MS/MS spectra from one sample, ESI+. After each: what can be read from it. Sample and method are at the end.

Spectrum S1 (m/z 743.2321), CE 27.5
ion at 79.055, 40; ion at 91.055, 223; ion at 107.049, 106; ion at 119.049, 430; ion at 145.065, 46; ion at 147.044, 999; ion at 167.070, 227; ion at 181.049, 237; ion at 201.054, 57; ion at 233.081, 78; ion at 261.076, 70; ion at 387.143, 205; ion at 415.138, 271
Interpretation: Formula candidates: C40H39O14+ (95% of fragment height). If right, neutral C40H38O14, [M+H]+. If C40H39O14+: fragment formulas: 415.138 C22H23O8+, 387.143 C21H23O7+, 261.076 C14H13O5+, 233.081 C13H13O4+, 201.054 C12H9O3+, 181.049 C9H9O4+, 167.070 C9H11O3+, 147.044 C9H7O2+, 145.065 C10H9O+, 119.049 C8H7O+, 107.049 C7H7O+, 91.055 C7H7+, 79.055 C6H7+. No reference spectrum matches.

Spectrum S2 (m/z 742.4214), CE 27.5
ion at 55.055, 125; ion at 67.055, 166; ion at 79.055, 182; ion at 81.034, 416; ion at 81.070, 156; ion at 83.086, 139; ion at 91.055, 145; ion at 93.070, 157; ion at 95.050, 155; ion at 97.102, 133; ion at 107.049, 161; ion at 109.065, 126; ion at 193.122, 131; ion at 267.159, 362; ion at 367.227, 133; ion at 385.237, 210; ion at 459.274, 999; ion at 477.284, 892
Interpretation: Low-mass fragments fit 109.065 C7H9O+, 107.049 C7H7O+, 97.102 C7H13+, 95.050 C6H7O+, 93.070 C7H9+, 91.055 C7H7+, 83.086 C6H11+, 81.070 C6H9+. No confident formula. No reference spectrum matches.

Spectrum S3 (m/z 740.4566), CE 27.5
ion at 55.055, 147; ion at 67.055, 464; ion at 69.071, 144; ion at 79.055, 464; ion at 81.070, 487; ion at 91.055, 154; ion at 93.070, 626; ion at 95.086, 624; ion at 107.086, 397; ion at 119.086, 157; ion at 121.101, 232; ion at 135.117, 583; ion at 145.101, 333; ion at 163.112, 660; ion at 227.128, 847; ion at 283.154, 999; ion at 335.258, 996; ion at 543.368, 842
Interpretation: Ion formula probably C39H66NO12+. (p = 0.64).
Annotated peaks: 55.055: C4H7+; 67.055: C5H7+; 69.071: C5H9+; 79.055: C6H7+; 81.070: C6H9+; 91.055: C7H7+; 93.070: C7H9+; 95.086: C7H11+; 107.086: C8H11+; 119.086: C9H11+; 121.101: C9H13+; 135.117: C10H15+; 145.101: C11H13+; 163.112: C11H15O+; 227.128: C12H19O4+; 283.154: C15H23O5+; 335.258: C21H35O3+; 543.368: C33H51O6+

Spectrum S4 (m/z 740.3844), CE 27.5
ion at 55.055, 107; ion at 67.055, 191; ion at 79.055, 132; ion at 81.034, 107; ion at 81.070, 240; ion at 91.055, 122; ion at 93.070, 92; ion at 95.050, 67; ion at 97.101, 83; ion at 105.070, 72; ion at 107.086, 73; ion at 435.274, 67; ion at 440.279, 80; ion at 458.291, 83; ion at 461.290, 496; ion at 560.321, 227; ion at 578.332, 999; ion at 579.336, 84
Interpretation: Losses from the precursor: C6H10O5 to 578.332, C6H12O6 to 560.321. Low-mass fragments fit 107.086 C8H11+, 105.070 C8H9+, 97.101 C7H13+, 95.050 C6H7O+, 93.070 C7H9+, 91.055 C7H7+, 81.034 C5H5O+. Formula candidates: C37H58NO14+ (71% of fragment height). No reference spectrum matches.

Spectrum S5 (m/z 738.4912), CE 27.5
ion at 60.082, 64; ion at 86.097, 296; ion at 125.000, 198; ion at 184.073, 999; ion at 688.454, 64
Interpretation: Low-mass fragments fit 86.097 C5H12N+. Formula candidates: C37H73NO11P+ (81% of fragment height); C42H69NNaO8+ (78% of fragment height). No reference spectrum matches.

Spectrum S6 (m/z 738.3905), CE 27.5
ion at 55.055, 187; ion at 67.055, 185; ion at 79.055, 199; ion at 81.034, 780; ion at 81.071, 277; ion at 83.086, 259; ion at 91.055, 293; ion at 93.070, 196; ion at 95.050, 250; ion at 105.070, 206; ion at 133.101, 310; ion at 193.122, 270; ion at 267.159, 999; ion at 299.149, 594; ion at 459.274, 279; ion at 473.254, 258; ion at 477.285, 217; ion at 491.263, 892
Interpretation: Ion formula probably C34H60NO16+. (p = 0.56).
Annotated peaks: 55.055: C4H7+; 67.055: C5H7+; 79.055: C6H7+; 81.034: C5H5O+; 81.071: C6H9+; 83.086: C6H11+; 91.055: C7H7+; 93.070: C7H9+; 95.050: C6H7O+; 105.070: C8H9+; 133.101: C10H13+; 193.122: C12H17O2+; 267.159: C15H23O4+; 299.149: C15H23O6+

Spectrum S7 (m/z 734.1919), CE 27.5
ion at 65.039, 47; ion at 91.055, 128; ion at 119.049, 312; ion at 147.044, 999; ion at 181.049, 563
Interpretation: Ion formula probably C33H36NO18+. (p = 0.65).
Annotated peaks: 65.039: C5H5+; 91.055: C7H7+; 119.049: C8H7O+; 147.044: C9H7O2+; 181.049: C9H9O4+

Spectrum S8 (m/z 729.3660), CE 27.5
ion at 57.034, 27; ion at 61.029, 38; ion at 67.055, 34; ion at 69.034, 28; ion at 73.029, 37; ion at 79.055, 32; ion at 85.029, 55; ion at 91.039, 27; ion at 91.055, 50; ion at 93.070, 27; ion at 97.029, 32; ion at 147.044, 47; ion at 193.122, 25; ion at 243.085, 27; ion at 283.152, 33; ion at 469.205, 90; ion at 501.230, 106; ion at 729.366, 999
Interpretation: Ion formula probably C34H58NaO15+. (p = 0.63).
Annotated peaks: 57.034: C3H5O+; 61.029: C2H5O2+; 67.055: C5H7+; 69.034: C4H5O+; 73.029: C3H5O2+; 79.055: C6H7+; 85.029: C4H5O2+; 91.039: C3H7O3+; 91.055: C7H7+; 93.070: C7H9+; 97.029: C5H5O2+; 147.044: C9H7O2+; 193.122: C12H17O2+; 283.152: C13H24NaO5+; 469.205: C21H34NaO10+; 501.230: C22H38NaO11+; 729.366: C34H58NaO15+ precursor

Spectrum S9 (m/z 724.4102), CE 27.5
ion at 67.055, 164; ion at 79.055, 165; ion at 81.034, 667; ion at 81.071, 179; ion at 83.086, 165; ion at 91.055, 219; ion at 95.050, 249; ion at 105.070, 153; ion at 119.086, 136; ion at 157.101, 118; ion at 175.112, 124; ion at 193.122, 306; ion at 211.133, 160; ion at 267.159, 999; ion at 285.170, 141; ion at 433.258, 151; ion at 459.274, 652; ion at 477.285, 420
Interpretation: Low-mass fragments fit 157.101 C12H13+, 119.086 C9H11+, 105.070 C8H9+, 95.050 C6H7O+, 91.055 C7H7+, 83.086 C6H11+. Formula candidates: C38H64NO8P2+ (88% of fragment height). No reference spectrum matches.

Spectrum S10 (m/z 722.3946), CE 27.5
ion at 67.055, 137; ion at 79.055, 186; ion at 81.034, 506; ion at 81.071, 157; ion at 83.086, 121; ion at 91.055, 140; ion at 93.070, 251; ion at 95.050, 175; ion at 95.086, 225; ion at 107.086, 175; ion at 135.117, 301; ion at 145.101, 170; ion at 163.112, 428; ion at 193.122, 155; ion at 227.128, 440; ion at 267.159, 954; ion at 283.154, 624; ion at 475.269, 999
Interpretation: Ion formula probably C34H60NO15+. (p = 0.63).
Annotated peaks: 67.055: C5H7+; 79.055: C6H7+; 81.034: C5H5O+; 81.071: C6H9+; 83.086: C6H11+; 91.055: C7H7+; 93.070: C7H9+; 95.050: C6H7O+; 95.086: C7H11+; 107.086: C8H11+; 135.117: C10H15+; 145.101: C11H13+; 163.112: C11H15O+; 193.122: C12H17O2+; 227.128: C12H19O4+; 267.159: C15H23O4+; 283.154: C15H23O5+

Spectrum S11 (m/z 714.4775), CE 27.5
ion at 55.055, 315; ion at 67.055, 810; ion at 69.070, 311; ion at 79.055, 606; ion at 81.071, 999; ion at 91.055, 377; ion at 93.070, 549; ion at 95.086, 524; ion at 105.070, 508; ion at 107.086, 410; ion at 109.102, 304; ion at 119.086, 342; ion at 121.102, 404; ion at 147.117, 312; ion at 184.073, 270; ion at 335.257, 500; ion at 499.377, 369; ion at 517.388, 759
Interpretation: Low-mass fragments fit 147.117 C11H15+, 121.102 C9H13+, 119.086 C9H11+, 109.102 C8H13+, 107.086 C8H11+, 105.070 C8H9+, 95.086 C7H11+, 93.070 C7H9+, 91.055 C7H7+, 69.070 C5H9+. No confident formula. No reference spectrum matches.

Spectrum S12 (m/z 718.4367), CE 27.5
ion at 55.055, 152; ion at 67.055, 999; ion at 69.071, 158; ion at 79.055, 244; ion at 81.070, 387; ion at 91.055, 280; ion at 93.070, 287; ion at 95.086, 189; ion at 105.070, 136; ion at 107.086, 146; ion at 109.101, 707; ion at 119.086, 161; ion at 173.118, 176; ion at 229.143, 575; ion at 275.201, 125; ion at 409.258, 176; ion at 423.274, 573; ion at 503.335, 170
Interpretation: C36H64NO13+; most likely C36H60O13 as [M+NH4]+. No structure assigned. (p = 0.77).
Annotated peaks: 55.055: C4H7+; 67.055: C5H7+; 69.071: C5H9+; 79.055: C6H7+; 81.070: C6H9+; 91.055: C7H7+; 93.070: C7H9+; 95.086: C7H11+; 105.070: C8H9+; 107.086: C8H11+; 109.101: C8H13+; 119.086: C9H11+; 173.118: C9H17O3+; 229.143: C12H21O4+; 275.201: C18H27O2+; 409.258: C23H37O6+; 423.274: C24H39O6+

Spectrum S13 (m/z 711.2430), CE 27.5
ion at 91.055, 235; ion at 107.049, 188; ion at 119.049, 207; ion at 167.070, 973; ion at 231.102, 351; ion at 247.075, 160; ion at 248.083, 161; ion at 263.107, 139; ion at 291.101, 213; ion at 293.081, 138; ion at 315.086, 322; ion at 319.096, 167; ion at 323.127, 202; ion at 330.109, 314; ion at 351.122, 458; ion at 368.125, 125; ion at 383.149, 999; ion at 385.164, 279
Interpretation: Formula candidates: C40H39O12+ (100% of fragment height). If right, neutral C40H38O12, [M+H]+. If C40H39O12+: assigned ions: 385.164 C22H25O6+, 383.149 C22H23O6+, 351.122 C21H19O5+, 323.127 C20H19O4+, 319.096 C20H15O4+, 315.086 C17H15O6+, 293.081 C18H13O4+, 291.101 C19H15O3+, 263.107 C18H15O2+, 247.075 C17H11O2+, 231.102 C14H15O3+, 167.070 C9H11O3+, 119.049 C8H7O+, 107.049 C7H7O+, 91.055 C7H7+. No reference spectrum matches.

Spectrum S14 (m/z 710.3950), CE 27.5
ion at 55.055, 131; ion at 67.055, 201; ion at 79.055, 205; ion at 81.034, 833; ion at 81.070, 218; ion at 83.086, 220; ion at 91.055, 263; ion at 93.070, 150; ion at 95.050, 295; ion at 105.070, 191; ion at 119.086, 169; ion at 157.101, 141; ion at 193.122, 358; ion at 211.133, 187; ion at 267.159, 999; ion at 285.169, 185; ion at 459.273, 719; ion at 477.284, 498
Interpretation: Low-mass fragments fit 157.101 C12H13+, 119.086 C9H11+, 105.070 C8H9+, 95.050 C6H7O+, 93.070 C7H9+, 91.055 C7H7+, 81.070 C6H9+, 81.034 C5H5O+. No confident formula. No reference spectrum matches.

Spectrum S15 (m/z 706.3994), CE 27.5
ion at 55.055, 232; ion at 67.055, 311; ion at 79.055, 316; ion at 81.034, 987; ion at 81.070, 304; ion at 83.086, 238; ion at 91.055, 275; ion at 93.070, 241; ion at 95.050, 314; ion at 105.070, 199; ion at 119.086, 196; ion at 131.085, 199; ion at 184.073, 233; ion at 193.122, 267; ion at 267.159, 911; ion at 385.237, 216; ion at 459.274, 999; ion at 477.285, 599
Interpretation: C34H60NO14+; most likely C34H56O14 as [M+NH4]+. No structure assigned. (p = 0.77).
Annotated peaks: 55.055: C4H7+; 67.055: C5H7+; 79.055: C6H7+; 81.034: C5H5O+; 81.070: C6H9+; 83.086: C6H11+; 91.055: C7H7+; 93.070: C7H9+; 95.050: C6H7O+; 105.070: C8H9+; 119.086: C9H11+; 131.085: C10H11+; 184.073: C9H12O4+•; 193.122: C12H17O2+; 267.159: C15H23O4+; 385.237: C24H33O4+

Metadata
Species named by the depositors: Cyperus rotundus
Acquired on: Q Exactive
Dataset: Reference metabolome of Cyperus rotundus, several tissues, redundant spectra removed
